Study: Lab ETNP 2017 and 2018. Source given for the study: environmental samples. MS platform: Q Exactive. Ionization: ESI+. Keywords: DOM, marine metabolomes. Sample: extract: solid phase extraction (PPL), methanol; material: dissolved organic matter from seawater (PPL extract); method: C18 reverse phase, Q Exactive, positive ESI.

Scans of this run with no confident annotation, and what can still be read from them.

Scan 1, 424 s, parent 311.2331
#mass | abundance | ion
311.234 | 23 | C17H31N2O3+ (precursor)
293.140 | 28 | 
277.181 | 40 | 
276.196 | 48 | C17H26NO2+ (loss of H2O + NH3)
275.128 | 14 | 
265.144 | 14 | 
259.170 | 100 | 
258.186 | 29 | C17H24NO+ (loss of 2 H2O + NH3)
247.133 | 24 | 
241.159 | 56 | 
233.118 | 14 | 
231.174 | 21 | C16H23O+ (loss of CH8N2O2)
229.122 | 15 | 
223.149 | 25 | 
219.138 | 16 | C14H19O2+ (loss of C3H12N2O)
213.164 | 24 | C16H21+ (loss of CH10N2O3)
201.129 | 13 | C14H17O+
199.149 | 22 | C15H19+
175.112 | 29 | 
161.096 | 26 | C11H13O+
159.117 | 16 | C12H15+
157.101 | 18 | C12H13+
149.096 | 19 | C10H13O+
147.117 | 26 | C11H15+
147.081 | 20 | C10H11O+
145.101 | 22 | C11H13+
135.117 | 14 | C10H15+
133.101 | 33 | C10H13+
131.086 | 22 | C10H11+
121.101 | 22 | C9H13+
119.086 | 23 | C9H11+
107.086 | 19 | C8H11+
105.070 | 17 | C8H9+
95.086 | 17 | C7H11+
93.070 | 16 | C7H9+
81.070 | 19 | C6H9+
Interpretation: Ion formula probably C17H31N2O3+. Another ion of the same compound would help confirm this.

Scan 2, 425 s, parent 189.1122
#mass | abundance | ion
189.113 | 26 | C9H17O4+ (precursor)
175.097 | 3 | 
157.086 | 24 | C8H13O3+ (loss of CH4O)
143.107 | 8 | C8H15O2+ (loss of CH2O2)
143.086 | 2 | 
139.075 | 23 | C8H11O2+ (loss of CH6O2)
129.091 | 6 | C7H13O2+ (loss of C2H4O2)
125.096 | 3 | 
121.065 | 4 | C8H9O+ (loss of CH8O3)
111.081 | 63 | C7H11O+ (loss of C2H6O3)
97.065 | 3 | 
95.086 | 4 | 
93.070 | 5 | C7H9+ (loss of C2H8O4)
83.086 | 100 | C6H11+
79.054 | 2 | 
Interpretation: Tentatively Suberic acid monomethyl ester, COC(=O)CCCCCCC(=O)O or a related isomer (C9H16O4, [M+H]+).
Candidates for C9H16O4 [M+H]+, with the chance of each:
  Suberic acid monomethyl ester, COC(=O)CCCCCCC(=O)O: 35%
  Azelaic acid, O=C(O)CCCCCCCC(=O)O: 10%
  other: 55%

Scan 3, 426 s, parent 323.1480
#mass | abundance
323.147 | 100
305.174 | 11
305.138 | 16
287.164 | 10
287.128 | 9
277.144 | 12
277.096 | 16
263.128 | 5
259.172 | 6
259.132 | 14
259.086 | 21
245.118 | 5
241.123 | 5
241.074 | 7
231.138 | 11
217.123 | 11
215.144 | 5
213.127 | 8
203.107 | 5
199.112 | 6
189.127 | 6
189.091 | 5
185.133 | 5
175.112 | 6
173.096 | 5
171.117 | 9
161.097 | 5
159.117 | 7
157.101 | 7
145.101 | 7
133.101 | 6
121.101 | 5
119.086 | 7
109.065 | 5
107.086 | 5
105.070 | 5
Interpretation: Mass differences fit H2O to 305.138, 2 H2O to 287.128, C2H4O2 to 263.128, CH2O2 + H2O to 259.132. By mass alone: 171.117 C13H15+, 159.117 C12H15+, 157.101 C12H13+, 145.101 C11H13+, 133.101 C10H13+, 121.101 C9H13+, 119.086 C9H11+, 109.065 C7H9O+, 107.086 C8H11+, 105.070 C8H9+.

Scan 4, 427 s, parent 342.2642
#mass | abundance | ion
342.265 | 100 | C19H36NO4+ (precursor)
325.165 | 6 | 
325.128 | 3 | 
324.218 | 3 | 
307.154 | 9 | 
307.118 | 5 | 
296.242 | 2 | 
289.144 | 6 | 
279.159 | 3 | 
279.123 | 3 | 
261.149 | 5 | 
243.138 | 3 | 
239.165 | 2 | C14H23O3+
233.153 | 2 | 
233.118 | 2 | 
219.139 | 2 | 
205.123 | 2 | 
203.127 | 2 | 
180.102 | 15 | C10H14NO2+
179.094 | 50 | C10H13NO2+•
178.087 | 2 | C10H12NO2+
175.111 | 2 | 
164.070 | 5 | C9H10NO2+
155.126 | 2 | 
154.123 | 4 | C9H16NO+
147.068 | 2 | 
146.060 | 2 | C9H8NO+
140.144 | 16 | C9H18N+
133.101 | 2 | 
123.117 | 28 | C9H15+
121.101 | 2 | 
119.086 | 2 | 
104.071 | 20 | C4H10NO2+
95.086 | 3 | C7H11+
84.081 | 5 | C5H10N+
81.070 | 12 | C6H9+
Interpretation: Ion formula probably C19H36NO4+.

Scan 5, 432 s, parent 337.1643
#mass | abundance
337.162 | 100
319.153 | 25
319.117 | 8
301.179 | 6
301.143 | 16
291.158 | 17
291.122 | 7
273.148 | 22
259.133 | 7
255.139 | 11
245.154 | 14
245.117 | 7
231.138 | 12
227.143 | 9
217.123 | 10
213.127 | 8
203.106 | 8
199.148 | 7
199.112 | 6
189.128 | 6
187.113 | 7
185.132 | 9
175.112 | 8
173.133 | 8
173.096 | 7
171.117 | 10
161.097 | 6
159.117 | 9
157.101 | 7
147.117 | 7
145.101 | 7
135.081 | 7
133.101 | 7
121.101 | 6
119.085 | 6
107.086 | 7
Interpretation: Mass differences fit H2O to 319.153, 2 H2O to 301.143, CH2O2 to 291.158, CH2O2 + H2O to 273.148. By mass alone: 173.133 C13H17+, 171.117 C13H15+, 159.117 C12H15+, 157.101 C12H13+, 147.117 C11H15+, 145.101 C11H13+, 135.081 C9H11O+, 133.101 C10H13+, 121.101 C9H13+, 119.085 C9H11+, 107.086 C8H11+.

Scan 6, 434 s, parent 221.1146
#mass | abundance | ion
221.116 | 100 | C11H18NaO3+ (precursor)
203.142 | 4 | 
203.106 | 7 | 
203.071 | 5 | 
193.122 | 5 | 
179.107 | 5 | C11H15O2+ (loss of H3NaO)
175.148 | 3 | 
175.112 | 16 | 
175.076 | 5 | 
165.055 | 3 | 
163.075 | 9 | 
161.133 | 5 | 
161.096 | 14 | C11H13O+ (loss of H5NaO2)
161.060 | 4 | 
159.117 | 3 | 
157.102 | 4 | 
147.117 | 6 | C11H15+ (loss of H3NaO3)
147.081 | 4 | C10H11O+ (loss of CH7NaO2)
137.096 | 23 | C9H13O+ (loss of C2H5NaO2)
137.060 | 6 | C8H9O2+ (loss of C3H9NaO)
135.080 | 4 | C9H11O+ (loss of C2H7NaO2)
133.101 | 8 | C10H13+ (loss of CH5NaO3)
133.065 | 3 | C9H9O+ (loss of C2H9NaO2)
131.086 | 5 | C10H11+ (loss of CH7NaO3)
123.081 | 3 | C8H11O+ (loss of C3H7NaO2)
121.101 | 3 | C9H13+
121.065 | 5 | C8H9O+
119.086 | 8 | C9H11+
107.086 | 3 | C8H11+
105.070 | 6 | C8H9+
105.034 | 2 | C7H5O+
95.086 | 8 | C7H11+
93.070 | 4 | C7H9+
91.054 | 4 | C7H7+
85.029 | 4 | C4H5O2+
81.070 | 3 | C6H9+
Interpretation: Likely formula C11H18O3 ([M+Na]+, ion C11H18NaO3+).

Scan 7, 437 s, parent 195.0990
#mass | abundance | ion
195.100 | 100 | C9H16NaO3+ (precursor)
177.127 | 16 | 
177.091 | 15 | 
167.107 | 8 | 
159.117 | 12 | 
153.091 | 6 | C9H13O2+ (loss of H3NaO)
149.133 | 11 | 
149.096 | 19 | 
139.112 | 7 | 
138.067 | 5 | 
137.096 | 14 | C9H13O+ (loss of H3NaO2)
137.060 | 6 | 
135.117 | 26 | 
135.081 | 13 | C9H11O+ (loss of H5NaO2)
133.101 | 7 | 
131.086 | 8 | 
123.081 | 10 | C8H11O+ (loss of CH5NaO2)
121.101 | 19 | C9H13+ (loss of H3NaO3)
121.065 | 7 | C8H9O+ (loss of CH7NaO2)
119.085 | 8 | C9H11+ (loss of H5NaO3)
117.070 | 4 | C9H9+ (loss of H7NaO3)
111.044 | 5 | C6H7O2+ (loss of C3H9NaO)
109.101 | 6 | C8H13+ (loss of CH3NaO3)
109.065 | 6 | C7H9O+ (loss of C2H7NaO2)
107.086 | 19 | C8H11+ (loss of CH5NaO3)
105.070 | 6 | C8H9+ (loss of CH7NaO3)
99.044 | 5 | C5H7O2+ (loss of C4H9NaO)
97.065 | 8 | C6H9O+ (loss of C3H7NaO2)
95.086 | 8 | C7H11+
95.049 | 5 | C6H7O+
93.070 | 17 | C7H9+
91.054 | 8 | C7H7+
89.060 | 5 | C4H9O2+
83.049 | 6 | C5H7O+
81.070 | 10 | C6H9+
79.054 | 9 | C6H7+
Interpretation: Ion formula probably C9H16NaO3+.

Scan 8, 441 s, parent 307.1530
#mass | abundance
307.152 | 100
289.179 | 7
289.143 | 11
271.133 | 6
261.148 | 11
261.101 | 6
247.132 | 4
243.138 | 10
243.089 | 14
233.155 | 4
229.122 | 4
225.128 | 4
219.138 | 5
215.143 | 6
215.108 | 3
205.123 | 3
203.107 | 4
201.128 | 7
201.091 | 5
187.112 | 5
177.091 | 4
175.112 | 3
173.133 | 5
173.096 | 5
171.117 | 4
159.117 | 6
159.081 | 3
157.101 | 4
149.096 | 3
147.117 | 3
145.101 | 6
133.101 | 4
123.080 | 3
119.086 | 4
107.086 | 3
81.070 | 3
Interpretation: Mass differences fit H2O to 289.143, 2 H2O to 271.133, CH2O2 to 261.148, C2H4O2 to 247.132. By mass alone: 173.133 C13H17+, 171.117 C13H15+, 159.117 C12H15+, 157.101 C12H13+, 149.096 C10H13O+, 147.117 C11H15+, 145.101 C11H13+, 133.101 C10H13+, 123.080 C8H11O+, 119.086 C9H11+, 107.086 C8H11+, 81.070 C6H9+.

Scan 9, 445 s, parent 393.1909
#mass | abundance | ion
393.191 | 100 | C21H29O7+ (precursor)
375.186 | 26 | 
375.137 | 25 | 
357.170 | 23 | C21H25O5+ (loss of 2 H2O)
347.186 | 13 | C20H27O5+ (loss of CH2O2)
347.149 | 17 | C19H23O6+ (loss of C2H6O)
333.170 | 10 | C19H25O5+ (loss of C2H4O2)
329.175 | 26 | C20H25O4+ (loss of CH2O2 + H2O)
329.138 | 18 | C19H21O5+ (loss of C2H8O2)
315.161 | 12 | 
311.164 | 16 | C20H23O3+ (loss of CH6O4)
301.144 | 10 | C18H21O4+ (loss of C3H8O3)
297.149 | 9 | C19H21O3+ (loss of C2H8O4)
283.170 | 15 | C19H23O2+
283.134 | 11 | C18H19O3+
273.149 | 9 | C17H21O3+
269.154 | 12 | C18H21O2+
269.118 | 9 | 
261.110 | 12 | 
255.138 | 14 | C17H19O2+
241.159 | 10 | C17H21O+
241.123 | 10 | C16H17O2+
213.128 | 10 | C15H17O+
199.112 | 11 | C14H15O+
187.112 | 12 | C13H15O+
185.096 | 9 | C13H13O+
173.096 | 12 | C12H13O+
171.117 | 14 | C13H15+
159.081 | 9 | C11H11O+
157.101 | 14 | C12H13+
147.081 | 10 | C10H11O+
145.101 | 12 | C11H13+
135.081 | 12 | C9H11O+
119.086 | 10 | C9H11+
107.086 | 10 | C8H11+
93.070 | 12 | C7H9+
Interpretation: Likely formula C21H28O7 ([M+H]+, ion C21H29O7+).

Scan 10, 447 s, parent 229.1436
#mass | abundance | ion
229.143 | 22 | C12H21O4+ (precursor)
211.133 | 19 | C12H19O3+ (loss of H2O)
193.123 | 100 | C12H17O2+ (loss of 2 H2O)
183.138 | 2 | 
175.112 | 10 | C12H15O+ (loss of 3 H2O)
165.128 | 39 | C11H17O+ (loss of CH2O2 + H2O)
165.091 | 3 | 
157.101 | 3 | 
149.096 | 6 | C10H13O+ (loss of C2H8O3)
147.117 | 58 | C11H15+ (loss of CH6O4)
137.096 | 4 | 
133.101 | 3 | 
123.117 | 4 | C9H15+
121.101 | 4 | 
119.086 | 12 | C9H11+
107.086 | 3 | 
105.070 | 9 | C8H9+
97.065 | 3 | 
95.086 | 3 | 
93.070 | 3 | 
91.054 | 5 | C7H7+
81.070 | 6 | C6H9+
Interpretation: A weak lead: FA 12:2;O2, C12H20O4, [M+H]+.

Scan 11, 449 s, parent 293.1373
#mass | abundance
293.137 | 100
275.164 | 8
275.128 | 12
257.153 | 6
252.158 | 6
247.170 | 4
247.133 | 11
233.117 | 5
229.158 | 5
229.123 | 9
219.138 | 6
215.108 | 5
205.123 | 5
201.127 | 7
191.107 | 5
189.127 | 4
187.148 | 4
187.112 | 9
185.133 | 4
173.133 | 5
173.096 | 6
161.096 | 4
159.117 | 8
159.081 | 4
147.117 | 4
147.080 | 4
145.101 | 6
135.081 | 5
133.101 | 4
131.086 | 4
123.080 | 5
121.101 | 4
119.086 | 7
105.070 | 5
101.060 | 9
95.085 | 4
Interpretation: Mass differences fit CH2O2 to 247.133, C2H4O2 to 233.117, C2H2O3 to 219.138, C6H10O4 to 147.080. By mass alone: 173.133 C13H17+, 159.117 C12H15+, 147.117 C11H15+, 147.080 C10H11O+, 145.101 C11H13+, 135.081 C9H11O+, 133.101 C10H13+, 131.086 C10H11+, 123.080 C8H11O+, 121.101 C9H13+, 119.086 C9H11+, 105.070 C8H9+, 101.060 C5H9O2+, 95.085 C7H11+.

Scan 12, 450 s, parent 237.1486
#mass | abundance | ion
237.148 | 88 | C14H21O3+ (precursor)
219.138 | 93 | C14H19O2+ (loss of H2O)
219.102 | 34 | 
201.127 | 38 | C14H17O+ (loss of 2 H2O)
191.143 | 47 | C13H19O+ (loss of CH2O2)
191.107 | 35 | C12H15O2+ (loss of C2H6O)
179.107 | 32 | C11H15O2+ (loss of C3H6O)
177.127 | 56 | C12H17O+ (loss of C2H4O2)
177.091 | 29 | C11H13O2+ (loss of C3H8O)
175.075 | 18 | C11H11O2+ (loss of C3H10O)
173.133 | 47 | C13H17+ (loss of CH2O2 + H2O)
163.112 | 29 | C11H15O+ (loss of C3H6O2)
161.096 | 20 | C11H13O+ (loss of C3H8O2)
159.117 | 43 | C12H15+ (loss of C2H6O3)
151.075 | 40 | C9H11O2+ (loss of C5H10O)
149.096 | 26 | C10H13O+ (loss of C4H8O2)
147.117 | 14 | C11H15+ (loss of C3H6O3)
145.101 | 23 | C11H13+ (loss of C3H8O3)
139.076 | 17 | C8H11O2+ (loss of C6H10O)
135.117 | 18 | C10H15+
135.081 | 27 | C9H11O+
133.101 | 30 | C10H13+
131.085 | 28 | C10H11+
125.060 | 17 | C7H9O2+
123.081 | 47 | C8H11O+
121.101 | 21 | C9H13+
119.086 | 20 | C9H11+
109.065 | 28 | C7H9O+
107.086 | 25 | C8H11+
105.070 | 23 | C8H9+
105.034 | 28 | C7H5O+
95.086 | 24 | C7H11+
95.049 | 100 | C6H7O+
93.070 | 22 | C7H9+
91.054 | 16 | C7H7+
81.070 | 24 | C6H9+
Interpretation: Likely formula C14H20O3 ([M+H]+, ion C14H21O3+). This scan alone may not settle the call.

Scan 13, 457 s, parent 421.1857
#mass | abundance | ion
421.186 | 100 | C22H29O8+ (precursor)
403.172 | 33 | 
385.163 | 16 | 
375.179 | 14 | 
361.165 | 12 | C20H25O6+ (loss of C2H4O2)
357.170 | 20 | C21H25O5+ (loss of CH2O2 + H2O)
339.161 | 14 | 
329.175 | 13 | C20H25O4+ (loss of C2H4O4)
325.143 | 12 | 
321.149 | 11 | C21H21O3+
315.161 | 12 | 
311.165 | 16 | C20H23O3+
297.150 | 19 | C19H21O3+
283.170 | 12 | C19H23O2+
269.155 | 11 | C18H21O2+
215.107 | 13 | C14H15O2+
189.091 | 10 | C12H13O2+
173.096 | 14 | C12H13O+
165.092 | 11 | C10H13O2+
163.076 | 12 | C10H11O2+
161.096 | 14 | C11H13O+
159.117 | 11 | C12H15+
157.101 | 14 | C12H13+
149.096 | 11 | C10H13O+
147.081 | 12 | C10H11O+
145.101 | 11 | C11H13+
135.081 | 12 | C9H11O+
133.102 | 11 | C10H13+
131.086 | 13 | C10H11+
121.101 | 11 | C9H13+
121.065 | 14 | C8H9O+
119.086 | 15 | C9H11+
109.065 | 14 | C7H9O+
107.086 | 15 | C8H11+
97.065 | 12 | C6H9O+
95.086 | 12 | C7H11+
Interpretation: Likely formula C22H28O8 ([M+H]+, ion C22H29O8+).
Candidates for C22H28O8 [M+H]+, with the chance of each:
  CC1CC12C(=O)C1=C(C(=O)C2O)C2(C)CCCC(C)(CC(=O)O)C2C(O)C1OC=O: 10%
  other: 90%

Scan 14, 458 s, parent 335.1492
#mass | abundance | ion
335.147 | 100 | C18H23O6+ (precursor)
317.175 | 33 | 
317.139 | 35 | C18H21O5+ (loss of H2O)
299.164 | 28 | 
299.128 | 13 | C18H19O4+ (loss of 2 H2O)
289.180 | 24 | 
289.144 | 32 | C17H21O4+ (loss of CH2O2)
271.170 | 28 | 
271.133 | 22 | C17H19O3+ (loss of CH2O2 + H2O)
257.154 | 12 | C17H21O2+ (loss of CH2O4)
243.138 | 25 | C16H19O2+ (loss of C2H4O4)
229.159 | 10 | C16H21O+
229.123 | 17 | C15H17O2+
227.143 | 11 | C16H19O+
225.127 | 13 | C16H17O+
215.143 | 12 | C15H19O+
215.107 | 13 | C14H15O2+
201.128 | 15 | C14H17O+
199.149 | 10 | C15H19+
197.132 | 13 | C15H17+
187.112 | 17 | C13H15O+
185.133 | 12 | C14H17+
185.096 | 9 | C13H13O+
183.117 | 12 | C14H15+
173.133 | 12 | C13H17+
173.096 | 14 | C12H13O+
171.117 | 16 | C13H15+
159.117 | 15 | C12H15+
157.101 | 16 | C12H13+
145.101 | 13 | C11H13+
135.080 | 11 | C9H11O+
133.101 | 10 | C10H13+
119.085 | 15 | C9H11+
109.101 | 10 | C8H13+
109.065 | 11 | C7H9O+
107.086 | 16 | C8H11+
Interpretation: Likely formula C18H22O6 ([M+H]+, ion C18H23O6+).

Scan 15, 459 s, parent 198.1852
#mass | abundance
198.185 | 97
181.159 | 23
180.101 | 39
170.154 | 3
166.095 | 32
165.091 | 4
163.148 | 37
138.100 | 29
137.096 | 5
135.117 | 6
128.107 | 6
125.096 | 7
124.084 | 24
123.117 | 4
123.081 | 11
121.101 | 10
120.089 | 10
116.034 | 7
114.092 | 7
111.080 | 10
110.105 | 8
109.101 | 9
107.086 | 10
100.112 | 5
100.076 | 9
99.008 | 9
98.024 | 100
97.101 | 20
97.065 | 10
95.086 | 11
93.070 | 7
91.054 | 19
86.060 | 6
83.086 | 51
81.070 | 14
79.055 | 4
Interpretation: Ion formula C12H24NO+; adduct and structure open.

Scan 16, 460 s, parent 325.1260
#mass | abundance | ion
325.126 | 100 | C14H22NaO7+ (precursor)
308.222 | 9 | 
291.196 | 21 | 
290.212 | 46 | 
273.185 | 70 | 
272.201 | 31 | 
262.217 | 9 | 
255.175 | 42 | 
245.190 | 11 | 
237.164 | 20 | 
227.180 | 16 | 
213.164 | 10 | 
207.138 | 8 | C13H19O2+
189.127 | 14 | C13H17O+
175.112 | 24 | C12H15O+
171.117 | 17 | C13H15+
163.112 | 10 | C11H15O+
161.133 | 8 | C12H17+
161.096 | 18 | C11H13O+
159.117 | 13 | C12H15+
157.101 | 9 | C12H13+
149.133 | 8 | C11H17+
147.117 | 24 | C11H15+
145.101 | 15 | C11H13+
135.117 | 17 | C10H15+
133.101 | 22 | C10H13+
131.086 | 12 | C10H11+
121.101 | 18 | C9H13+
119.086 | 13 | C9H11+
107.086 | 12 | C8H11+
105.070 | 12 | C8H9+
95.086 | 13 | C7H11+
93.070 | 14 | C7H9+
91.054 | 9 | C7H7+
81.070 | 16 | C6H9+
79.054 | 8 | C6H7+
Interpretation: Ion formula probably C14H22NaO7+. Another ion of the same compound would help confirm this.
